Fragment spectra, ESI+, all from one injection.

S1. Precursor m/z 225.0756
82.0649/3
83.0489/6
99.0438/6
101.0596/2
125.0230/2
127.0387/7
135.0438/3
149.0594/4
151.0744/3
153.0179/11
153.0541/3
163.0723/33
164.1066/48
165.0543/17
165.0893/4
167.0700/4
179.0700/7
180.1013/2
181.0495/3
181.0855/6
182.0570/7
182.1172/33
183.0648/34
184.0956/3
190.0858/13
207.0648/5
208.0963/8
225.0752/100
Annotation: Tentative composition C11H13O5+. Retention 2.9 min.

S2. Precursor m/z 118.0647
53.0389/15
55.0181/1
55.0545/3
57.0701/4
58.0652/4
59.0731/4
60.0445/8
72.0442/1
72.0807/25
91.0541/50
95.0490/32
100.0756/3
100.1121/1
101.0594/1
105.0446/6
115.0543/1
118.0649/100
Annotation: Tentative composition C8H8N+. Retention 2.7 min.

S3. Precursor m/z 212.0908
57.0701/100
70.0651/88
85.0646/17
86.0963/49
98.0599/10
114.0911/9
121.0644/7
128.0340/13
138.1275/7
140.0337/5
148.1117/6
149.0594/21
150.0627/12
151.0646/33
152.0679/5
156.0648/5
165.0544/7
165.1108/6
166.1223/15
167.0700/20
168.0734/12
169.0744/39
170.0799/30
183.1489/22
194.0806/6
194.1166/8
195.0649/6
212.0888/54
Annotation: Tentative composition C10H14NO4+. Retention 2.7 min.
Assigned peaks: 57.0701 C4H9+; 70.0651 C4H8N+; 85.0646 C5H9O+; 98.0599 C5H8NO+; 114.0911 C6H12NO+; 121.0644 C8H9O+; 128.0340 C5H6NO3+; 140.0337 C6H6NO3+; 149.0594 C9H9O2+; 156.0648 C7H10NO3+; 165.0544 C9H9O3+; 167.0700 C9H11O3+; 170.0799 C8H12NO3+; 194.0806 C10H12NO3+; 195.0649 C10H11O4+; 212.0888 C10H14NO4+ (precursor)

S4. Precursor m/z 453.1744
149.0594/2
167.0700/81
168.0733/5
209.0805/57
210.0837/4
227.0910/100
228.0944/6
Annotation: Tentative composition C22H29O10+. Retention 2.8 min.
Assigned peaks: 167.0700 C9H11O3+; 209.0805 C11H13O4+; 227.0910 C11H15O5+

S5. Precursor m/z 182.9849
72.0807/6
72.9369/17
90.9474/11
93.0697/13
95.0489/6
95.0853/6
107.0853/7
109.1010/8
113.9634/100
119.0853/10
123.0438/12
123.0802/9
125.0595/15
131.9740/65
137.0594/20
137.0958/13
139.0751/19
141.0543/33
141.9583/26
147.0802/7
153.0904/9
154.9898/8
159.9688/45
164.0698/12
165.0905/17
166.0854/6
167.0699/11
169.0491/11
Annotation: Likely iron adduct ion: FeC5H7N2O2+. A better scan would help confirm this. Retention 2.5 min.

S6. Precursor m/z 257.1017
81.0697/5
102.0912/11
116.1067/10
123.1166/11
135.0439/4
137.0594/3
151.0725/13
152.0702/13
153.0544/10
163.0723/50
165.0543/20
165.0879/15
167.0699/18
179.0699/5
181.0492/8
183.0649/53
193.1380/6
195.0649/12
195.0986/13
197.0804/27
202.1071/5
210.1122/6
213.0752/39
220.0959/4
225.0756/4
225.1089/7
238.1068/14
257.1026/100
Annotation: Tentative composition C12H17O6+. A better scan would help confirm this. Retention 3.0 min.
Assigned peaks: 81.0697 C6H9+; 123.1166 C9H15+; 135.0439 C8H7O2+; 137.0594 C8H9O2+; 153.0544 C8H9O3+; 165.0543 C9H9O3+; 167.0699 C9H11O3+; 179.0699 C10H11O3+; 181.0492 C9H9O4+; 183.0649 C9H11O4+; 195.0649 C10H11O4+; 197.0804 C10H13O4+; 213.0752 C10H13O5+; 225.0756 C11H13O5+; 257.1026 C12H17O6+ (precursor)
Possible structures for C12H16O6 [M+H]+ (probability): CC(=O)OCC1OC2CCC1C(C(C)=O)C(=O)O2, p=0.11; CC(=O)OC1CC2OC3C(OC(C)=O)CC2OC13, p=0.03; something else, p=0.86

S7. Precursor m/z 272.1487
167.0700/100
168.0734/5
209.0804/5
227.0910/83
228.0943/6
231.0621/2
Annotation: Tentative composition C13H22NO5+. Retention 2.7 min.
Assigned peaks: 167.0700 C9H11O3+; 209.0804 C11H13O4+; 227.0910 C11H15O5+

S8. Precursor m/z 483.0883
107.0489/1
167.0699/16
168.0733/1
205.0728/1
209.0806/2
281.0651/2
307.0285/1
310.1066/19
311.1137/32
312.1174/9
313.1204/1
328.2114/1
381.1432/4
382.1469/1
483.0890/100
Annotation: Tentative composition C20H23N2O8S2+. This ion alone may not settle the call. Retention 2.9 min.

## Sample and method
Species: Alternaria
Acquired on: Q Exactive
Run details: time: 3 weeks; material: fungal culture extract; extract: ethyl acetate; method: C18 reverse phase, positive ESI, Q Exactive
Project: Chemical and Genetic Fungal Diversity
